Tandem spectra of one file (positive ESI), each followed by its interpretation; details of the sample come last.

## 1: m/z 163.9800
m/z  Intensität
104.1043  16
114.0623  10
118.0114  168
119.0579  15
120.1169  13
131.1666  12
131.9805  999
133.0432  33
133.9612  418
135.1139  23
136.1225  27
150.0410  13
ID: Reads as inorganic or metal-containing ion. This scan alone may not settle the call. Estimated probability 0.78. Elutes at 15.8 min.

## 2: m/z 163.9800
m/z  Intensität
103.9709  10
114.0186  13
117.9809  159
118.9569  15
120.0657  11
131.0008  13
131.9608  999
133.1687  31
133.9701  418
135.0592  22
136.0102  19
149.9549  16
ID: Reads as inorganic or metal-containing ion. This scan alone may not settle the call. Estimated probability 0.78. Elutes at 15.8 min.

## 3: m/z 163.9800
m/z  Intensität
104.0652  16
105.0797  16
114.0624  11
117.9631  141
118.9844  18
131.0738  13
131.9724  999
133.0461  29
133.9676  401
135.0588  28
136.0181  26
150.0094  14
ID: Reads as inorganic or metal-containing ion. This scan alone may not settle the call. Estimated probability 0.78. Elutes at 15.8 min.

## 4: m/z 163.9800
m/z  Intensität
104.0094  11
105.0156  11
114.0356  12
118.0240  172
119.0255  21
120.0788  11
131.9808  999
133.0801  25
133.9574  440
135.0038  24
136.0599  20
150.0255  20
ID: Reads as inorganic or metal-containing ion. This scan alone may not settle the call. Estimated probability 0.78. Elutes at 15.9 min.

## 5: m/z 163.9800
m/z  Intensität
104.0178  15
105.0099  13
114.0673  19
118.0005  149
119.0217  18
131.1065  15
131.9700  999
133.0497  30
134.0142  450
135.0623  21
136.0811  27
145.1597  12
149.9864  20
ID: Reads as inorganic or metal-containing ion. This scan alone may not settle the call. Estimated probability 0.78. Elutes at 15.9 min.

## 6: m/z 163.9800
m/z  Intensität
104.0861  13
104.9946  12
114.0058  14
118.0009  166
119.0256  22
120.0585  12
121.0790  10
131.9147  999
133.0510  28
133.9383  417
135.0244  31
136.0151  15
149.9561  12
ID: Reads as inorganic or metal-containing ion. Estimated probability 0.80. Elutes at 15.9 min.

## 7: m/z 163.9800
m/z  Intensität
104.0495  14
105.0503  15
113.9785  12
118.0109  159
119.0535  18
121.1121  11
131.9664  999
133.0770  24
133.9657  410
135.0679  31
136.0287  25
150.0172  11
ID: Reads as inorganic or metal-containing ion. This scan alone may not settle the call. Estimated probability 0.78. Elutes at 15.9 min.

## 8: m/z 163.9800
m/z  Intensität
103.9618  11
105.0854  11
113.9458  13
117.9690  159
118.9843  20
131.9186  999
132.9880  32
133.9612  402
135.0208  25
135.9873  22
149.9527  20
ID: Reads as inorganic or metal-containing ion. Estimated probability 0.80. Elutes at 15.9 min.

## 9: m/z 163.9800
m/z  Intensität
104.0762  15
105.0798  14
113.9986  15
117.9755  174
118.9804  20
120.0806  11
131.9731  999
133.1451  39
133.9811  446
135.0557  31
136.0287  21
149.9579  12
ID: Reads as inorganic or metal-containing ion. This scan alone may not settle the call. Estimated probability 0.78. Elutes at 15.9 min.

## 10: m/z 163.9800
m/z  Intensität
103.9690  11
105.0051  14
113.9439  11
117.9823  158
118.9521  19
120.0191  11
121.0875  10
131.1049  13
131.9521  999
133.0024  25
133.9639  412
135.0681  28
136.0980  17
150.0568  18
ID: Reads as inorganic or metal-containing ion. This scan alone may not settle the call. Estimated probability 0.78. Elutes at 16.0 min.

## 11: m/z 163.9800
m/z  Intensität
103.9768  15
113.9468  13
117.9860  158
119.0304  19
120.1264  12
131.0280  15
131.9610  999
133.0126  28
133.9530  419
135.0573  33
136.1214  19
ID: Reads as inorganic or metal-containing ion. Estimated probability 0.65. Elutes at 16.0 min.

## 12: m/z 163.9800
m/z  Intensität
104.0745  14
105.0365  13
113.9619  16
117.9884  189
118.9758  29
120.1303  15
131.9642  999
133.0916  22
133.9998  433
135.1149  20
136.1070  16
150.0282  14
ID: Reads as inorganic or metal-containing ion. This scan alone may not settle the call. Estimated probability 0.78. Elutes at 16.0 min.

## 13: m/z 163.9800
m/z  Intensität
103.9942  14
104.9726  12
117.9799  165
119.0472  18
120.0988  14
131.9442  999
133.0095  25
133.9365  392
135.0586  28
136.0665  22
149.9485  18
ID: Reads as inorganic or metal-containing ion. This scan alone may not settle the call. Estimated probability 0.78. Elutes at 16.0 min.

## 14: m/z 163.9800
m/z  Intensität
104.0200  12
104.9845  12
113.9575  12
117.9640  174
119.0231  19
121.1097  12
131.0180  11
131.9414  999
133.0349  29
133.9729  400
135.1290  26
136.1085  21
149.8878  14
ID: Reads as inorganic or metal-containing ion. This scan alone may not settle the call. Estimated probability 0.78. Elutes at 16.0 min.

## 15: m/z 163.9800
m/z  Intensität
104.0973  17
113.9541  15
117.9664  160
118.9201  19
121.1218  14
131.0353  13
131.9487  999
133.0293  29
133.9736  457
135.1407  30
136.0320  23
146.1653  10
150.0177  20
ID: Reads as inorganic or metal-containing ion. Estimated probability 0.65. Elutes at 16.0 min.

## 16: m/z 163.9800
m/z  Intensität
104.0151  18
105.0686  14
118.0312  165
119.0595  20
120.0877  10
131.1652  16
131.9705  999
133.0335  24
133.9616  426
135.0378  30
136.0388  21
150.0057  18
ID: Reads as inorganic or metal-containing ion. Estimated probability 0.80. Elutes at 16.1 min.

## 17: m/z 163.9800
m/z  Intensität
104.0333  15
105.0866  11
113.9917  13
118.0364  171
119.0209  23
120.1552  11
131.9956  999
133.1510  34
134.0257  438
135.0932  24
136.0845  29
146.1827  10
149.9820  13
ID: Reads as inorganic or metal-containing ion. This scan alone may not settle the call. Estimated probability 0.78. Elutes at 16.1 min.

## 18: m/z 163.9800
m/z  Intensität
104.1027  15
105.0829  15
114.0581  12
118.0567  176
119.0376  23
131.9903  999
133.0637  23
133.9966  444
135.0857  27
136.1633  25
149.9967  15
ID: Reads as inorganic or metal-containing ion. This scan alone may not settle the call. Estimated probability 0.78. Elutes at 16.1 min.

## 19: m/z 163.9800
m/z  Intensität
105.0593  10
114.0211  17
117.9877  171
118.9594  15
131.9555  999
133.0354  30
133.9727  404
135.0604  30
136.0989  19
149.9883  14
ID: Reads as inorganic or metal-containing ion. This scan alone may not settle the call. Estimated probability 0.78. Elutes at 16.1 min.

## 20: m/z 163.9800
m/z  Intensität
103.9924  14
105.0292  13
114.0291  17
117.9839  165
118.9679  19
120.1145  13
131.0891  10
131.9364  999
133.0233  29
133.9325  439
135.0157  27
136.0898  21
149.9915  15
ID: Reads as inorganic or metal-containing ion. This scan alone may not settle the call. Estimated probability 0.78. Elutes at 16.1 min.

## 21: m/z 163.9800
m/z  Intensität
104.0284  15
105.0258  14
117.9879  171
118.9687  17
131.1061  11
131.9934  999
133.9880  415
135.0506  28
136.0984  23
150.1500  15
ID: Reads as inorganic or metal-containing ion. This scan alone may not settle the call. Estimated probability 0.78. Elutes at 16.1 min.

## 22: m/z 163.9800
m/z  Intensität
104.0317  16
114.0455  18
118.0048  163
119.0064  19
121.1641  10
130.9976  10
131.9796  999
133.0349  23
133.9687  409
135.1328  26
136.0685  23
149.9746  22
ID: Reads as inorganic or metal-containing ion. This scan alone may not settle the call. Estimated probability 0.78. Elutes at 16.1 min.

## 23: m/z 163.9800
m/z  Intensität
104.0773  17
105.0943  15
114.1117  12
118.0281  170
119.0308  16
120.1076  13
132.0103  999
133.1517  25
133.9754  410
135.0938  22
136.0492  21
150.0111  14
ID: Reads as inorganic or metal-containing ion. This scan alone may not settle the call. Estimated probability 0.78. Elutes at 16.2 min.

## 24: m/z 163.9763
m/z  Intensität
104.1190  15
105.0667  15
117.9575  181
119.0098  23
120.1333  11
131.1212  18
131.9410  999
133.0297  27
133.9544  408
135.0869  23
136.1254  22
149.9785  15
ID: Reads as inorganic or metal-containing ion. This scan alone may not settle the call. Estimated probability 0.74. Elutes at 16.2 min.

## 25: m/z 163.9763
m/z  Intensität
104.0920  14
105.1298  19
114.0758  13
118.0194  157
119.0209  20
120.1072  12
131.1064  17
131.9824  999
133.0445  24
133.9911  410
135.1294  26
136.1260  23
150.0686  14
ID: Reads as inorganic or metal-containing ion. This scan alone may not settle the call. Estimated probability 0.71. Elutes at 16.2 min.

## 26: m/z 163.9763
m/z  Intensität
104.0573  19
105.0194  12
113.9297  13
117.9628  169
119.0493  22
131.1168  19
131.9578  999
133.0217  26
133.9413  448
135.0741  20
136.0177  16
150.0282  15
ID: Reads as inorganic or metal-containing ion. Estimated probability 0.80. Elutes at 16.2 min.

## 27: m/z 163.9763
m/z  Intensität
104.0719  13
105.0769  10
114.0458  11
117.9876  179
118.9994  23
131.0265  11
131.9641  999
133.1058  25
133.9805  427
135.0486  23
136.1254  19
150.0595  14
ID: Probably not a sample metabolite as such: iron adduct ion, FeC3H8O4+. This scan alone may not settle the call. Estimated probability 0.85. Elutes at 16.2 min.

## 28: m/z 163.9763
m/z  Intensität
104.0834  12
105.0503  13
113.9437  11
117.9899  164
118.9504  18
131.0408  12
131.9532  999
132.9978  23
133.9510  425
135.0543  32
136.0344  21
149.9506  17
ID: Reads as inorganic or metal-containing ion. This scan alone may not settle the call. Estimated probability 0.73. Elutes at 16.2 min.

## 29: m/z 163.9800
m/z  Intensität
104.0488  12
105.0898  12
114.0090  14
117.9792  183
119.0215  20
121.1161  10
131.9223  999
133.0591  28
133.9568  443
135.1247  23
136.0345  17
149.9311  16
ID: Reads as inorganic or metal-containing ion. This scan alone may not settle the call. Estimated probability 0.78. Elutes at 16.3 min.

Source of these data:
Source: Homo sapiens
Acquired on: LTQ Orbitrap Velos (Thermo Scientific)
Sample: material: maternal plasma
Data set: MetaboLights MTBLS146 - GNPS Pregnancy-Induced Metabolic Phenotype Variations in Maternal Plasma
Keywords: Homo sapiens
Accession: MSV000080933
